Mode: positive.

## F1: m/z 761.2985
475.173  100.0
476.177  24.2
299.141  21.9
300.154  21.5 [C13H22N3O5+]
229.120  14.6 [C13H15N3O+•]
413.234  12.5 [C26H29N4O+]
526.323  10.3
457.163  9.3 [C28H25O6+]
437.189  9.1
201.115  8.8
199.167  8.3
475.041  8.2
463.171  7.8
594.249  7.5 [C36H36NO7+]
-> Ion formula probably C39H45N4O12+. A better scan would help confirm this. Estimated probability 0.53. Observed at 6.0 min.
Possible structures for C39H44N4O12 [M+H]+ (probability): Bilirubin glucuronide, C=CC1=C(C)C(=Cc2[nH]c(Cc3[nH]c(C=C4NC(=O)C(C)=C4C=C)c(C)c3CCC(=O)O)c(CCC(=O)OC3OC(C(=O)O)C(O)C(O)C3O)c2C)NC1=O (17%) | mono(glucosyluronic acid)bilirubin, C=CC1=C(C)C(=Cc2[nH]c(Cc3[nH]c(C=C4NC(=O)C(C)=C4C=C)c(C)c3CCC(=O)OC3OC(C(=O)O)C(O)C(O)C3O)c(CCC(=O)O)c2C)NC1=O (7%) | C=CC1=C(C)C(=Cc2[nH]c(Cc3[nH]c(C=C4NC(=O)C(C)=C4C=C)c(C)c3CCC(=O)O)c(CCC(=O)OC3C(O)OC(C(=O)O)C(O)C3O)c2C)NC1=O (4%) | other (72%)

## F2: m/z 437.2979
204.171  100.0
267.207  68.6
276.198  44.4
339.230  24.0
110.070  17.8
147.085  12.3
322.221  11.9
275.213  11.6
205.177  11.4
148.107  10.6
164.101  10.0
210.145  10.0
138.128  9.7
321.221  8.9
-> Fragments with one fitting formula: 138.128 C9H16N+. Observed at 5.6 min.

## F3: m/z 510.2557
510.256  100.0 [precursor]
413.202  48.1 [C21H30N2NaO5+]
254.112  30.6 [C11H16N3O4+]
300.121  26.7
138.051  22.2
367.199  20.4
251.135  14.1
414.210  10.4 [C21H31N2NaO5+•]
413.159  9.0
120.080  7.9 [C8H10N+]
364.213  6.0
255.110  5.9 [C13H16N2NaO2+]
368.196  5.0
145.099  4.9
-> Ion formula probably C26H37N3NaO6+. This ion alone may not settle the call. Estimated probability 0.75. Observed at 5.7 min.

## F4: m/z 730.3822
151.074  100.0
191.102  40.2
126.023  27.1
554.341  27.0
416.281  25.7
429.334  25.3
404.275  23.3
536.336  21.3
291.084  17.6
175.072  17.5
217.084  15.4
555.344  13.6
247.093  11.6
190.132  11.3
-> Ion formula probably C36H60NO12S+. A better scan would help confirm this. Observed at 6.0 min.

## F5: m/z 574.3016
494.347  100.0 [C28H48NO6+]
333.240  45.6 [C21H33O3+]
495.351  26.0
123.041  17.9
496.353  13.5
159.121  11.4
171.117  9.1 [C13H15+]
110.071  8.6
435.273  8.4 [C25H39O6+]
334.242  8.3
177.088  7.9
147.110  7.4
494.285  6.9
85.027  6.6
-> C28H48NO9S+; most likely C28H47NO9S as [M+H]+. No structure assigned. A better scan would help confirm this. Estimated probability 0.86. Observed at 5.7 min.
Possible structures for C28H47NO9S [M+H]+ (probability): C[N+](C)(C)CC(CC(=O)[O-])OC(=O)CCCCCCCCCCCCCCc1cc(O)cc(OS(=O)(=O)O)c1 (in silico) (17%) | other (83%)

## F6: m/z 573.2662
397.235  100.0
398.234  16.2
199.020  11.7 [C6H8NaO6+]
253.192  5.8
110.072  5.6
399.251  5.4
199.145  5.3
201.124  5.2 [C12H18NaO+]
151.079  5.1
203.173  5.0
141.018  4.4 [C6H5O4+]
155.088  4.4
315.262  4.1
159.118  4.0
-> Ion formula probably C29H42NaO10+. Estimated probability 0.56. Observed at 5.8 min.

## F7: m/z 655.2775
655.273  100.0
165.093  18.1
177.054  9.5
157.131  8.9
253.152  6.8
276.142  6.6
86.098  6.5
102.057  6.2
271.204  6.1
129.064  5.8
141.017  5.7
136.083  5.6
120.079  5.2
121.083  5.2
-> Unassigned. Observed at 5.5 min.

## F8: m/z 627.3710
415.321  100.0 [C27H43O3+]
215.178  24.4 [C16H23+]
416.325  22.2
397.307  16.4 [C27H41O2+]
624.027  13.9
148.007  13.6
571.334  12.6
415.276  11.9
201.161  11.5
159.118  11.2
413.301  11.2
333.238  10.6
572.332  10.2 [C33H48O8+•]
141.019  10.1 [C6H5O4+]
-> C33H55O11+; most likely C33H54O11 as [M+H]+. No structure assigned. Class: Steroids and steroid derivatives. Estimated probability 0.76. Observed at 5.6 min.

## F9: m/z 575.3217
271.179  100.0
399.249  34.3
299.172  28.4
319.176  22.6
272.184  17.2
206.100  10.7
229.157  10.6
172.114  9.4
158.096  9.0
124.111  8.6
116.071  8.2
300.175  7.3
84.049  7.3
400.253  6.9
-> Fragments with one fitting formula: 158.096 C11H12N+, 124.111 C8H14N+, 116.071 C5H10NO2+. Observed at 6.0 min.

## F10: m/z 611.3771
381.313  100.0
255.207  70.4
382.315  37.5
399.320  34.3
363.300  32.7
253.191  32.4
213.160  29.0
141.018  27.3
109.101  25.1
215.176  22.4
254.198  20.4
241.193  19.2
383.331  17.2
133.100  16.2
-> Composition C33H55O10+; not identified further. A better scan would help confirm this. Observed at 5.6 min.

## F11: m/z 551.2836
151.075  100.0 [C9H11O2+]
191.107  44.6
175.076  26.9
217.081  15.6
247.096  14.0 [C14H15O4+]
177.090  8.8 [C11H13O2+]
152.078  8.5
192.109  7.5
175.147  7.5 [C13H19+]
291.087  7.1
205.123  7.1 [C13H17O2+]
218.089  6.5
440.251  5.4
153.079  4.2
-> Ion formula probably C29H43O10+. This ion alone may not settle the call. Estimated probability 0.86. Observed at 5.8 min.

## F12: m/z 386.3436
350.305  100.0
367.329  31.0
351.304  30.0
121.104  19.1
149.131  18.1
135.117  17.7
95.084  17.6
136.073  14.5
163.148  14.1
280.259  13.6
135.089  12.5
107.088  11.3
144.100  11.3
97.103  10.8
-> Ion formula probably C22H45N2O3+. The selected precursor is its M+1 isotope peak. Estimated probability 0.75. Observed at 5.7 min.

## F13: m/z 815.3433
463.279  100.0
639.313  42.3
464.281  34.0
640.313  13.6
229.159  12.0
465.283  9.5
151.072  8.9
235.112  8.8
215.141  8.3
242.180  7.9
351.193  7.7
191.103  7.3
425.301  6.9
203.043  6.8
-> Mass differences fit C6H8O6 to 639.313. Observed at 5.9 min.

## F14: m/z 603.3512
151.075  100.0 [C9H11O2+]
191.106  35.8 [C12H15O2+]
205.120  25.7
152.077  12.3
327.103  11.9
217.089  11.2
192.110  8.4
203.178  8.2
219.137  8.2 [C14H19O2+]
247.093  8.1
137.133  7.6
141.022  7.6
177.087  7.6
165.090  6.9 [C10H13O2+]
-> Ion formula probably C34H51O9+. A better scan would help confirm this. Estimated probability 0.87. Observed at 6.0 min.

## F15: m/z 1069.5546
423.360  100.0 [C30H47O+]
145.049  38.7 [C6H9O4+]
567.403  23.0
424.357  21.1
405.351  14.4 [C30H45+]
406.348  14.1
273.099  11.9
599.396  11.7 [C29H59O12+]
568.404  10.9
163.056  9.9
581.388  9.9
207.170  9.5
743.439  9.5 [C35H67O16+]
147.067  9.2
-> Likely Soyasaponin bg, CC1=C(O)C(=O)CC(OC2CC(C)(C)CC3C4=CCC5C6(C)CCC(OC7OC(C(=O)O)C(O)C(O)C7OC7OC(CO)C(O)C(O)C7OC7OC(C)C(O)C(O)C7O)C(C)(CO)C6CCC5(C)C4(C)CCC23C)O1 or a close isomer (C54H84O21, [M+H]+). Class: Prenol lipids. Estimated probability 0.85. Observed at 5.7 min.
Possible structures for C54H84O21 [M+H]+ (probability): Soyasaponin bg, CC1=C(O)C(=O)CC(OC2CC(C)(C)CC3C4=CCC5C6(C)CCC(OC7OC(C(=O)O)C(O)C(O)C7OC7OC(CO)C(O)C(O)C7OC7OC(C)C(O)C(O)C7O)C(C)(CO)C6CCC5(C)C4(C)CCC23C)O1 (85%) | other (15%)

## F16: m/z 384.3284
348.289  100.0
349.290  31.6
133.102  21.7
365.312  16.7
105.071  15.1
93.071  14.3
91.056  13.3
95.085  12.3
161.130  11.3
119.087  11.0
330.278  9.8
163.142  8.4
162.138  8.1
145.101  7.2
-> Fragments with one fitting formula: 145.101 C11H13+, 95.085 C7H11+. Observed at 5.3 min.

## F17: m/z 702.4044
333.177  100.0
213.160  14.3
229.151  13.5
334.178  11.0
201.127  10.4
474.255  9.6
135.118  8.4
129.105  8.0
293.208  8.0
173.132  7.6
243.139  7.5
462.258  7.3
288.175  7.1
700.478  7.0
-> Fragments with one fitting formula: 173.132 C13H17+. Observed at 5.9 min.

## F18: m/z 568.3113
226.085  100.0 [C14H12NO2+]
198.091  63.9 [C13H12NO+]
151.075  18.3 [C9H11O2+]
339.169  14.2
199.091  9.5
191.105  9.0
175.078  6.9
311.174  6.4
227.087  6.1
228.088  5.3
205.120  5.1
170.098  5.0
229.153  4.9
177.086  4.7
-> Ion formula probably C29H46NO10+. A better scan would help confirm this. Estimated probability 0.77. Observed at 5.8 min.

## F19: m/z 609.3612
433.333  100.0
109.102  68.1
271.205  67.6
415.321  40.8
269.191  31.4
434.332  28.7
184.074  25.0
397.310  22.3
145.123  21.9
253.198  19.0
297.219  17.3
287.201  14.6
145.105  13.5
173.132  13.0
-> Fragments with one fitting formula: 173.132 C13H17+, 145.123 C8H17O2+. Observed at 5.5 min.

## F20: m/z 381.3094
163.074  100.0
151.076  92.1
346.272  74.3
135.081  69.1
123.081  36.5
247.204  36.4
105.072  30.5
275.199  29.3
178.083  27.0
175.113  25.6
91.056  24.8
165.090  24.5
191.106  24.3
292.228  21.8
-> Mass differences fit H2O + NH3 to 346.272. Fragments with one fitting formula: 151.076 C9H11O2+. Observed at 5.7 min.

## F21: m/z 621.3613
151.074  100.0 [C9H11O2+]
191.106  92.1 [C12H15O2+]
205.123  50.3 [C13H17O2+]
427.317  48.6
175.074  29.0 [C11H11O2+]
327.104  26.5
291.086  22.2 [C15H15O6+]
409.310  19.4 [C28H41O2+]
445.331  18.5 [C28H45O4+]
152.078  17.9
341.245  17.7 [C23H33O2+]
428.326  15.7 [C28H44O3+•]
245.223  15.1
217.086  14.0 [C13H13O3+]
-> Ion formula probably C34H53O10+. Estimated probability 0.54. Observed at 6.0 min.

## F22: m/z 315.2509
95.085  100.0 [C7H11+]
109.101  75.3 [C8H13+]
91.055  67.2 [C7H7+]
107.085  54.0 [C8H11+]
93.070  51.7 [C7H9+]
81.071  45.3
105.070  43.1 [C8H9+]
119.086  35.6 [C9H11+]
135.117  32.7 [C10H15+]
121.102  29.5
79.056  23.1
131.087  19.0
159.119  16.0
173.129  12.7
-> C18H35O4+; most likely C18H34O4 as [M+H]+. No structure assigned. Estimated probability 0.89. Observed at 5.8 min.

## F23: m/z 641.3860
151.076  100.0 [C9H11O2+]
467.311  38.6
217.084  21.9 [C13H13O3+]
191.103  19.1
152.078  18.1
175.073  15.0
291.085  8.8 [C15H15O6+]
468.315  8.8
205.121  8.7 [C13H17O2+]
177.092  7.5
119.085  7.2 [C9H11+]
147.114  7.2
389.307  7.1
247.092  6.2
-> C34H57O11+; most likely C34H56O11 as [M+H]+. No structure assigned. A better scan would help confirm this. Estimated probability 0.76. Observed at 6.0 min.

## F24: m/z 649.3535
473.321  100.0 [C27H46NaO5+]
474.328  29.4 [C27H47NaO5+•]
217.082  11.2
471.313  9.7 [C22H47O10+]
473.262  8.7
474.286  8.4
167.102  7.7
189.166  7.7
475.329  7.7
121.106  7.4
165.090  7.4 [C10H13O2+]
649.353  7.4 [precursor]
237.180  7.2
136.078  6.9
-> Ion formula probably C33H54NaO11+. A better scan would help confirm this. Estimated probability 0.89. Observed at 5.6 min.

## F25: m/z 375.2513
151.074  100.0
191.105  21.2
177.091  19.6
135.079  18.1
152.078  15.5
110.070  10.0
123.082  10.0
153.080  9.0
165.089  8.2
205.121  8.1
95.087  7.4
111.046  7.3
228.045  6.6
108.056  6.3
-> Ion formula probably C23H35O4+. A better scan would help confirm this. Much of the strong signal is not assigned to this ion. Observed at 5.8 min.

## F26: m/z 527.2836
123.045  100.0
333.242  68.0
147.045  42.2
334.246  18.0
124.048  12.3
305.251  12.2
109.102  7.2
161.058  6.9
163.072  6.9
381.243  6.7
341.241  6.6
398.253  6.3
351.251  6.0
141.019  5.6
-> Fragments with one fitting formula: 123.045 C7H7O2+, 109.102 C8H13+. Observed at 5.9 min.

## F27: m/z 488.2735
116.070  100.0 [C5H10NO2+]
86.096  34.3 [C5H12N+]
232.130  24.2
110.071  8.6 [C5H8N3+]
233.133  8.6
91.054  6.0 [C7H7+]
175.115  6.0
232.102  5.2
123.117  4.8 [C9H15+]
117.076  4.4
204.136  4.1
145.099  3.8
207.122  3.7
120.079  3.4
-> Ion formula probably C26H38N3O6+. Class: Carboxylic acids and derivatives. A better scan would help confirm this. Estimated probability 0.81. Observed at 5.7 min.

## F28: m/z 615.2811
299.137  100.0 [C17H19N2O3+]
285.124  29.3 [C16H17N2O3+]
300.142  15.2
165.088  10.4
317.149  9.8 [C17H21N2O4+]
243.110  8.9
129.103  7.4 [C6H13N2O+]
227.178  6.1 [C17H23+]
301.148  5.6
147.112  5.3 [C6H15N2O2+]
199.178  4.6
286.128  4.3
199.016  3.7
383.347  3.4
-> Ion formula probably C34H39N4O7+. Estimated probability 0.62. Observed at 5.7 min.

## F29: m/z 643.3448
467.313  100.0 [C28H44NaO4+]
468.313  32.2
643.346  12.3 [precursor]
469.321  8.1
151.075  7.1 [C9H11O2+]
199.014  4.4
191.107  4.0
176.080  3.1
165.092  2.4
389.311  2.3
175.075  2.2
217.083  2.2
110.074  2.2
202.125  2.2
-> Ion formula probably C34H52NaO10+. A better scan would help confirm this. Estimated probability 0.72. Observed at 6.0 min.

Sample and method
Organism: Mus musculus
Acquired on: maXis
Study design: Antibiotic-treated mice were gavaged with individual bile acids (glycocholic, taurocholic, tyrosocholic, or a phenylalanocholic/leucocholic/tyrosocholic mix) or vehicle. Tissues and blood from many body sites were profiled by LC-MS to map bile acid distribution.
Health: healthy
Background: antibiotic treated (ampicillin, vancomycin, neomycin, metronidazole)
Material: ileum
Extract: methanol-water (7:3)
Treatment: gavage of Taurocholic acid
Method: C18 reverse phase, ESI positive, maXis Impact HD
Data set: Antibiotic Mice All Tissue
Keywords: Antibiotics, Bile Acids, Mice tissue
